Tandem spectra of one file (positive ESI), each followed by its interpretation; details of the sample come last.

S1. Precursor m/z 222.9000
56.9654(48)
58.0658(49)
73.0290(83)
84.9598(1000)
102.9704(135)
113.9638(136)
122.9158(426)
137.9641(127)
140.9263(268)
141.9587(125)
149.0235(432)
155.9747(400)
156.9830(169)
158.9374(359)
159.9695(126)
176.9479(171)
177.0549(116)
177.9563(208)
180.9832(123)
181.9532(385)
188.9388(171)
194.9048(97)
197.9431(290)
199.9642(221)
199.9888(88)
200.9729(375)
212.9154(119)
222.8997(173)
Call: Likely inorganic or metal-containing ion. Retention time: 0.3 min.

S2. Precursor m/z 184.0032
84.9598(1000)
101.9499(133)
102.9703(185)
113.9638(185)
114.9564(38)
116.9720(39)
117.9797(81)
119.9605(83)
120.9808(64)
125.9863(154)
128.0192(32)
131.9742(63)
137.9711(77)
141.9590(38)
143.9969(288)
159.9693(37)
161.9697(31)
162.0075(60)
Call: Likely inorganic or metal-containing ion. This scan alone may not settle the call. Retention time: 0.3 min.

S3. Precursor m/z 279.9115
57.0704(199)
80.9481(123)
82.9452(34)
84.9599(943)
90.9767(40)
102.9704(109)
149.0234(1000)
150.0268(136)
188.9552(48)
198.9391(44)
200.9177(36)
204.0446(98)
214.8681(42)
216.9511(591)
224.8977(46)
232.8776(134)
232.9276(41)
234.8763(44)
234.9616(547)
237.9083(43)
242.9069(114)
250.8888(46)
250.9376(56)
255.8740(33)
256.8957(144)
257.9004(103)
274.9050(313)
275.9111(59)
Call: Likely inorganic or metal-containing ion. Retention time: 0.3 min.

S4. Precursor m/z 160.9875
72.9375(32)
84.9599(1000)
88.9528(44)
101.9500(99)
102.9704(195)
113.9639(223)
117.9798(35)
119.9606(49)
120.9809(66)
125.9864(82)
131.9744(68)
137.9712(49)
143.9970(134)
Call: Likely inorganic or metal-containing ion. Retention time: 0.3 min.

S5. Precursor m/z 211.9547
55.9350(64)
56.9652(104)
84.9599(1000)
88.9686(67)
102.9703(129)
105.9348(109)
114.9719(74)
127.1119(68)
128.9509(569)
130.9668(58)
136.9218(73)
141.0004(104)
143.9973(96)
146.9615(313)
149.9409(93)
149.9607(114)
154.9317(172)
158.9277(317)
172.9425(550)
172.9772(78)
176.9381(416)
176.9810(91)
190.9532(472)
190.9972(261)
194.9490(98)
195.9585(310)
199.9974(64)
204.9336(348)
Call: No annotation. Retention time: 0.3 min.

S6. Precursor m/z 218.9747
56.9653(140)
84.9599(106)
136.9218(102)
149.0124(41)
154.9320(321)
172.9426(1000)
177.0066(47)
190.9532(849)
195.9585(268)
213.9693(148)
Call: Likely inorganic or metal-containing ion. Retention time: 0.3 min.

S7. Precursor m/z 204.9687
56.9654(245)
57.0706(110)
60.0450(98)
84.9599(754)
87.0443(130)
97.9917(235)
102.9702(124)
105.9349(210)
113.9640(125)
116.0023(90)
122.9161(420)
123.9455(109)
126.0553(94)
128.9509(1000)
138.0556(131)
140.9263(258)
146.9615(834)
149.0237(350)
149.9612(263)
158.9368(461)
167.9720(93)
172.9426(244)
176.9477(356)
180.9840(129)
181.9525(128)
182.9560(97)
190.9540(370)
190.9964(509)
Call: Likely inorganic or metal-containing ion. Retention time: 0.3 min.

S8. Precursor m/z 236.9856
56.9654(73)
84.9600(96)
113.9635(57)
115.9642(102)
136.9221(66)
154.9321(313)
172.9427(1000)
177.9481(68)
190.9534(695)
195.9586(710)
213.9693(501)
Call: Likely inorganic or metal-containing ion. Retention time: 0.3 min.

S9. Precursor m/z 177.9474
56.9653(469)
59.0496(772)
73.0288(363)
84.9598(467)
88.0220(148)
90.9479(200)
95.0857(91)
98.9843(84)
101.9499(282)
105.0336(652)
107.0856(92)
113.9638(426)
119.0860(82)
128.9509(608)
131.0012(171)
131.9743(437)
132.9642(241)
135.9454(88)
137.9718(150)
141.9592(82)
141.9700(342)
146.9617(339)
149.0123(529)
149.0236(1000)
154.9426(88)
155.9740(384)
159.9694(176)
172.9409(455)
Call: Likely inorganic or metal-containing ion. Retention time: 0.3 min.

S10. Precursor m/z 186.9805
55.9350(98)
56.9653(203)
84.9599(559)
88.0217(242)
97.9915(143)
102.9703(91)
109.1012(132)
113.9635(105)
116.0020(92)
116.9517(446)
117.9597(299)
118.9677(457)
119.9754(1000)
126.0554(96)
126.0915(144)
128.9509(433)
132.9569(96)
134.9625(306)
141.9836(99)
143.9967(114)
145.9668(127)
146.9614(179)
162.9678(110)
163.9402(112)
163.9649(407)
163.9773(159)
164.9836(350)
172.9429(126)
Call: Likely inorganic or metal-containing ion. Retention time: 0.3 min.

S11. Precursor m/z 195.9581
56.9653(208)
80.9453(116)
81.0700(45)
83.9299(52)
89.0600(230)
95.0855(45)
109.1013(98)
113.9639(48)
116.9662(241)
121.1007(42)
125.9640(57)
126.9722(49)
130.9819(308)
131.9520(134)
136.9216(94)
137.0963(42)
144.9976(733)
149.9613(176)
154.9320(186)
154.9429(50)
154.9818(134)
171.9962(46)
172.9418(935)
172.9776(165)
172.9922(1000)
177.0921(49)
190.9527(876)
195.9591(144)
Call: Likely inorganic or metal-containing ion. Retention time: 0.4 min.

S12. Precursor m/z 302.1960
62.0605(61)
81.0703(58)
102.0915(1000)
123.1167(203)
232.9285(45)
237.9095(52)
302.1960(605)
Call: [M+H]+ of C15H27NO5; best candidate, uncertain: CC1(C)CC(OC(=O)CCC(=O)O)CC(C)(C)N1CCO. Retention time: 0.8 min.
Annotated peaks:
  302.1960 = precursor
  123.1167 = C9H15+
  102.0915 = C5H12NO+
  81.0703 = C6H9+
  62.0605 = C2H8NO+
Candidates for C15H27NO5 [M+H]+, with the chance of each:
  CC1(C)CC(OC(=O)CCC(=O)O)CC(C)(C)N1CCO, p=0.64
  CC1(C)CC(O)CC(C)(C)N1CCOC(=O)CCC(=O)O, p=0.05
  CCON1C(C)(C)CC(OC(=O)CCC(=O)O)CC1(C)C, p=0.04
  CC(O)N1C(C)(C)CC(OC(=O)CCC(=O)O)CC1(C)C, p=0.03
  none of these, p=0.24

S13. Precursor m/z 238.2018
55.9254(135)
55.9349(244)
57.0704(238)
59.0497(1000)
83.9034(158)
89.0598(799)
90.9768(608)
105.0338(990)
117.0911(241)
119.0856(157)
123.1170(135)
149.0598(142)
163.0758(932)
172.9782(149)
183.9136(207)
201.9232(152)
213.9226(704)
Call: Unassigned. Retention time: 1.9 min.

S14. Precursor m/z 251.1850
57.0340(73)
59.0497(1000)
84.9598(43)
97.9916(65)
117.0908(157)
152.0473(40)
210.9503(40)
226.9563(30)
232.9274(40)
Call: [M+H]+ of C12H26O5; best candidate, uncertain: Tetrapropylene glycol, CC(O)COC(C)COC(C)COC(C)CO. Class: Organooxygen compounds. This scan alone may not settle the call. Retention time: 2.4 min.
Annotated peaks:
  117.0908 = C6H13O2+
  59.0497 = C3H7O+
  57.0340 = C3H5O+
Candidates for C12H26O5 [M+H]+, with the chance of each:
  Tetrapropylene glycol, CC(O)COC(C)COC(C)COC(C)CO, p=0.55
  CC(O)COC(C)COCC(C)OCC(C)O, p=0.04
  none of these, p=0.41

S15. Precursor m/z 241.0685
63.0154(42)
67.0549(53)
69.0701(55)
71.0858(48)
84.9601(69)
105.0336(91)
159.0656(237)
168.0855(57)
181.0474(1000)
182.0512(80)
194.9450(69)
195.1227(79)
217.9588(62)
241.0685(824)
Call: Likely triacetin, CC(=O)OCC(COC(C)=O)OC(C)=O (C9H14O6, [M+Na]+). Class: Glycerolipids. Retention time: 2.5 min.
Annotated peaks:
  241.0685 = precursor
  181.0474 = C7H10NaO4+ (loss of C2H4O2)
  159.0656 = C7H11O4+ (loss of C2H3NaO2)
  105.0336 = C7H5O+
  71.0858 = C5H11+
  69.0701 = C5H9+
  67.0549 = C5H7+
Candidates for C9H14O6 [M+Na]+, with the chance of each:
  triacetin, CC(=O)OCC(COC(C)=O)OC(C)=O, p=0.86
  none of these, p=0.14

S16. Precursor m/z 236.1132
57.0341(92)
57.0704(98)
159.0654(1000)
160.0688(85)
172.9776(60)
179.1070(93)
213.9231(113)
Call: Likely triacetin, CC(=O)OCC(COC(C)=O)OC(C)=O (C9H14O6, [M+NH4]+). Retention time: 2.5 min.
Annotated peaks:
  159.0654 = C7H11O4+ (loss of C2H7NO2)
  57.0704 = C4H9+
  57.0341 = C3H5O+
Candidates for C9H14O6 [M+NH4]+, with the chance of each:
  triacetin, CC(=O)OCC(COC(C)=O)OC(C)=O, p=0.87
  none of these, p=0.13

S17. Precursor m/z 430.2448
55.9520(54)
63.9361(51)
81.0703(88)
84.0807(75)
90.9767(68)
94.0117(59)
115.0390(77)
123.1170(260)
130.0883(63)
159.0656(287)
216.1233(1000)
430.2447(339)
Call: Likely COC(=O)CCC(=O)OCCN1C(C)(C)CC(OC(=O)CCC(=O)OC)CC1(C)C (C21H35NO8, [M+H]+). Retention time: 2.6 min.
Annotated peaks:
  430.2447 = precursor
  216.1233 = C10H18NO4+
  159.0656 = C7H11O4+
  123.1170 = C9H15+
  115.0390 = C5H7O3+
  84.0807 = C5H10N+ tetrahydropyridinium (piperidine type)
  81.0703 = C6H9+
Candidates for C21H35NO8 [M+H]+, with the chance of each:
  COC(=O)CCC(=O)OCCN1C(C)(C)CC(OC(=O)CCC(=O)OC)CC1(C)C, p=0.75
  none of these, p=0.25

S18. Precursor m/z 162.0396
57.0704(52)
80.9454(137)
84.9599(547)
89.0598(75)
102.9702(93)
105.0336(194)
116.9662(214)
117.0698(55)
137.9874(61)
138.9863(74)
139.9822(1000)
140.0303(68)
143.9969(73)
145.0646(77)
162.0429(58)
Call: Not annotated. Retention time: 3.1 min.

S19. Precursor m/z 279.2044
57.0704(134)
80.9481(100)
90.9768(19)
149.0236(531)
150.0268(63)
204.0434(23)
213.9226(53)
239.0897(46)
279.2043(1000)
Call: Ion formula C14H28N2NaO2+; adduct and structure open. This ion alone may not settle the call. Retention time: 3.5 min.

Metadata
Acquired on: Q Exactive
Preparation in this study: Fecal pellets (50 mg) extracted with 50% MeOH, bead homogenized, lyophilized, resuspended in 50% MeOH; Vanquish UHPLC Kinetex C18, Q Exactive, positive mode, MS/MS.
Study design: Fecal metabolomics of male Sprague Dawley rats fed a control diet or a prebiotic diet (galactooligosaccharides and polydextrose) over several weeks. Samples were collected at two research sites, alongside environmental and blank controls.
This injection: run type: medium control; material: water
Title: ONR RatStudy
